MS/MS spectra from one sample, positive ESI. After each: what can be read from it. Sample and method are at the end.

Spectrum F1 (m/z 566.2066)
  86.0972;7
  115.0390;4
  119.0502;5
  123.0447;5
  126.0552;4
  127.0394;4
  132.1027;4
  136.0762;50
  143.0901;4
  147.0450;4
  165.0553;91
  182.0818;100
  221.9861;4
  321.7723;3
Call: Ranked ion formulas (unconfirmed): C23H36NO15+ 0.63; C21H37NNaO15+ 0.11. Assuming C23H36NO15+: assigned ions: 182.0818 C9H12NO3+, 165.0553 C9H9O3+, 147.0450 C9H7O2+, 127.0394 C6H7O3+, 123.0447 C7H7O2+, 119.0502 C8H7O+, 115.0390 C5H7O3+. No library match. Retention time: 213 s.

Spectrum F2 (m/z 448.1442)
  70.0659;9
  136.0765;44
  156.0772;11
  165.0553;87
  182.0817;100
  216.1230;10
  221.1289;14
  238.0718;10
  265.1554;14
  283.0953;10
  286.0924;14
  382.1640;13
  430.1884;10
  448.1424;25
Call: Mass differences fit C6H10O5 to 286.0924. Low-mass fragments fit 156.0772 C6H10N3O2+, 136.0765 C8H10NO+, 70.0659 C4H8N+. Commonly read as 136.0765 (tyrosine immonium), though other structures fit. Formula: undetermined. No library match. Retention time: 216 s.

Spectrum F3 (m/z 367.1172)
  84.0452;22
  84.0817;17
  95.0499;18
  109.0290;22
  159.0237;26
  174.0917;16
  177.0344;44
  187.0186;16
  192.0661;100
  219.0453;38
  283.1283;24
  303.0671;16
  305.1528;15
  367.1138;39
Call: Ranked ion formulas (unconfirmed): C13H23N2O8S+ 0.71. The first would be C13H22N2O8S as [M+H]+. Assuming C13H23N2O8S+: assigned ions: 303.0671 C11H15N2O6S+, 219.0453 C7H11N2O4S+, 192.0661 C10H10NO3+, 187.0186 C6H7N2O3S+, 174.0917 C11H12NO+, 109.0290 C6H5O2+, 95.0499 C6H7O+, 84.0817 C5H10N+, 84.0452 C4H6NO+. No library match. Retention time: 212 s.

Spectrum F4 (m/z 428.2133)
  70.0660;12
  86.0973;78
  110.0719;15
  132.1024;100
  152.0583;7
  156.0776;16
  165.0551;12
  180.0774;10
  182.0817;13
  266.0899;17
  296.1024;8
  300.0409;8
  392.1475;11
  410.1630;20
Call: Low-mass fragments fit 156.0776 C6H10N3O2+, 132.1024 C6H14NO2+, 110.0719 C5H8N3+, 86.0973 C5H12N+, 70.0660 C4H8N+. Commonly read as 110.0719 (histidine immonium), 86.0973 (leucine or isoleucine immonium), though other structures fit. Formula: undetermined. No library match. Retention time: 212 s.

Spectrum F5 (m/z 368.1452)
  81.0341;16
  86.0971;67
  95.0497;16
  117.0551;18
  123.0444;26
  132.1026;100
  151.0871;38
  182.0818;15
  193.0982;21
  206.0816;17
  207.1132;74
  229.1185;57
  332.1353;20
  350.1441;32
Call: Ranked ion formulas (unconfirmed): C16H22N3O7+ 0.87. The first would be C16H21N3O7 as [M+H]+. Assuming C16H22N3O7+: main product ions: 229.1185 C10H17N2O4+, 207.1132 C11H15N2O2+, 206.0816 C11H12NO3+, 193.0982 C10H13N2O2+, 182.0818 C9H12NO3+, 151.0871 C8H11N2O+, 132.1026 C6H14NO2+, 123.0444 C7H7O2+, 117.0551 C5H9O3+, 95.0497 C6H7O+, 86.0971 C5H12N+, 81.0341 C5H5O+. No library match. Retention time: 217 s.

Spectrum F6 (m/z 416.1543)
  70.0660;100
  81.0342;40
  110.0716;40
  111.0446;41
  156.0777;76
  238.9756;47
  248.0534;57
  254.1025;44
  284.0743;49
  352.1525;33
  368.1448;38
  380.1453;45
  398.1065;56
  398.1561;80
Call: Mass differences fit C6H10O5 to 254.1025. Low-mass fragments fit 156.0777 C6H10N3O2+, 111.0446 C6H7O2+, 110.0716 C5H8N3+, 81.0342 C5H5O+, 70.0660 C4H8N+. Commonly read as 110.0716 (histidine immonium), 70.0660 (proline immonium), though other structures fit. Formula: undetermined. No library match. Retention time: 212 s.

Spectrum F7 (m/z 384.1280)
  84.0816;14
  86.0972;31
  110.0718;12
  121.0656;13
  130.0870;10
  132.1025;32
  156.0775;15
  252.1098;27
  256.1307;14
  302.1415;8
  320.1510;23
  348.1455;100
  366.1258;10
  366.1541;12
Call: Low-mass fragments fit 156.0775 C6H10N3O2+, 132.1025 C6H14NO2+, 130.0870 C6H12NO2+, 121.0656 C8H9O+, 110.0718 C5H8N3+, 86.0972 C5H12N+, 84.0816 C5H10N+. Commonly read as 86.0972 (leucine or isoleucine immonium), though other structures fit. Formula: undetermined. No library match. Retention time: 214 s.

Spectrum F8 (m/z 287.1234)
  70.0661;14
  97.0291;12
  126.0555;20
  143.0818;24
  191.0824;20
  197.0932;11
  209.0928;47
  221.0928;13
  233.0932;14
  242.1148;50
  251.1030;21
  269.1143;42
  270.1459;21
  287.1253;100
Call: Ion formula C12H19N2O6+; adduct and structure open. Another ion of the same compound would help confirm this. (p = 0.94). Retention time: 212 s.
Peak formulas, by exact mass: 287.1253 = C12H19N2O6+ (precursor); 269.1143 = C12H17N2O5+ (loss of H2O); 251.1030 = C12H15N2O4+ (loss of 2 H2O); 233.0932 = C12H13N2O3+ (loss of 3 H2O); 221.0928 = C11H13N2O3+ (loss of CH6O3); 209.0928 = C10H13N2O3+ (loss of C2H6O3); 197.0932 = C9H13N2O3+ (loss of C3H6O3); 191.0824 = C10H11N2O2+ (loss of C2H8O4); 143.0818 = C6H11N2O2+ (loss of C6H8O4); 126.0555 = C6H8NO2+ (loss of C6H11NO4); 97.0291 = C5H5O2+ (loss of C7H14N2O4); 70.0661 = C4H8N+

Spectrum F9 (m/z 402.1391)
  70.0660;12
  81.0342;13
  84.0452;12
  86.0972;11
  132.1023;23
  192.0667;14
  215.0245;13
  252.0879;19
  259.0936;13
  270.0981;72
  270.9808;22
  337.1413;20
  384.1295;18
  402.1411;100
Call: Mass differences fit H2O to 384.1295, C5H8O4 to 270.0981. Low-mass fragments fit 132.1023 C6H14NO2+, 86.0972 C5H12N+, 84.0452 C4H6NO+, 81.0342 C5H5O+, 70.0660 C4H8N+. Commonly read as 86.0972 (leucine or isoleucine immonium), 84.0452 (glutamate or glutamine fragment), 70.0660 (proline immonium), though other structures fit. Formula: undetermined. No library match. Retention time: 216 s.

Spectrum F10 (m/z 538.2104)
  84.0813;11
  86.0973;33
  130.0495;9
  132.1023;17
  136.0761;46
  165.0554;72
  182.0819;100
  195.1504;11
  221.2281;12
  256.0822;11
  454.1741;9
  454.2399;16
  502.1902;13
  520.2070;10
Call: Ion formula probably C20H37NNaO14+. Another ion of the same compound would help confirm this. (p = 0.50). Retention time: 215 s.
Peak formulas, by exact mass: 256.0822 = C11H14NO6+; 221.2281 = C16H29+; 182.0819 = C9H12NO3+; 165.0554 = C9H9O3+; 136.0761 = C8H10NO+; 132.1023 = C6H14NO2+; 130.0495 = C5H8NO3+; 86.0973 = C5H12N+; 84.0813 = C5H10N+

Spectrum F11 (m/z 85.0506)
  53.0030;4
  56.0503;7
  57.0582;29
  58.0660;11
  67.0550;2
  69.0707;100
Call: Formula: undetermined. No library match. Retention time: 213 s.

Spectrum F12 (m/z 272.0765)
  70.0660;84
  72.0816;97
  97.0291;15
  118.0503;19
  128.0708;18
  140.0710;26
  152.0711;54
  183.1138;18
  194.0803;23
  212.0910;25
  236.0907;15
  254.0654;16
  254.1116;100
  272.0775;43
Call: Low-mass fragments fit 152.0711 C8H10NO2+, 140.0710 C7H10NO2+, 128.0708 C6H10NO2+, 118.0503 C4H8NO3+, 97.0291 C5H5O2+, 72.0816 C4H10N+, 70.0660 C4H8N+. Commonly read as 70.0660 (proline immonium), though other structures fit. Formula: undetermined. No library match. Retention time: 216 s.

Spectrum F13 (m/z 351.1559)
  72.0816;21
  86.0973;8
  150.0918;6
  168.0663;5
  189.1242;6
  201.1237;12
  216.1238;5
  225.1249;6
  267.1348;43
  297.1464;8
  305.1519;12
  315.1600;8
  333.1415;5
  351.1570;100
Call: Mass differences fit CH2O2 to 305.1519. Ranked ion formulas (unconfirmed): C17H23N2O6+ 0.58. The first would be C17H22N2O6 as [M+H]+. Assuming C17H23N2O6+: fragment formulas: 305.1519 C16H21N2O4+, 297.1464 C14H21N2O5+, 267.1348 C13H19N2O4+, 225.1249 C11H17N2O3+, 216.1238 C10H18NO4+, 201.1237 C9H17N2O3+, 189.1242 C8H17N2O3+, 168.0663 C8H10NO3+, 150.0918 C9H12NO+, 86.0973 C5H12N+, 72.0816 C4H10N+. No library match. Retention time: 218 s.

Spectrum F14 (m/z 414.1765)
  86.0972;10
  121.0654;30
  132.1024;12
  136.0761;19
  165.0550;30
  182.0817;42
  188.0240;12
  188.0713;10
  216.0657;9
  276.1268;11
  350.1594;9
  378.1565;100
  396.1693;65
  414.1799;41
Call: Likely formula C19H27NO9 ([M+H]+, ion C19H28NO9+). (p = 0.86). Retention time: 214 s.
Peak formulas, by exact mass: 414.1799 = C19H28NO9+ (precursor); 378.1565 = C19H24NO7+ (loss of 2 H2O); 216.0657 = C12H10NO3+ (loss of C7H18O6); 188.0713 = C11H10NO2+; 182.0817 = C9H12NO3+; 165.0550 = C9H9O3+; 136.0761 = C8H10NO+; 132.1024 = C6H14NO2+; 121.0654 = C8H9O+; 86.0972 = C5H12N+

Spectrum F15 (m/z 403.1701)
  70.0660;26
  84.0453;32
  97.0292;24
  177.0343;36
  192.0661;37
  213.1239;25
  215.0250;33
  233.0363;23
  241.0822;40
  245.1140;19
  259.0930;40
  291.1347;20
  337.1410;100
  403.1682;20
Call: Low-mass fragments fit 97.0292 C5H5O2+, 84.0453 C4H6NO+, 70.0660 C4H8N+. Commonly read as 84.0453 (glutamate or glutamine fragment), 70.0660 (proline immonium), though other structures fit. Ranked ion formulas (unconfirmed): C17H27N2O9+ 0.18. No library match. Retention time: 217 s.

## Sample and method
Source given for the study: cereal vinegar sediment (food)
Instrument: Q Exactive HF-X
Study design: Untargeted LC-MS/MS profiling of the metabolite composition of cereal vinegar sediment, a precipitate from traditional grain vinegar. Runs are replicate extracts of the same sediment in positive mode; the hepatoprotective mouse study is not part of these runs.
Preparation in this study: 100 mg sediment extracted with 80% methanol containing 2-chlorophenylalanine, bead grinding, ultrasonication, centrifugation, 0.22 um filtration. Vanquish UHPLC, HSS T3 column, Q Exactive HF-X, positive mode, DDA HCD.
Sample metadata: material: cereal vinegar sediment; extract: 80% methanol; method: positive mode, HSS T3, Q Exactive HF-X
Study: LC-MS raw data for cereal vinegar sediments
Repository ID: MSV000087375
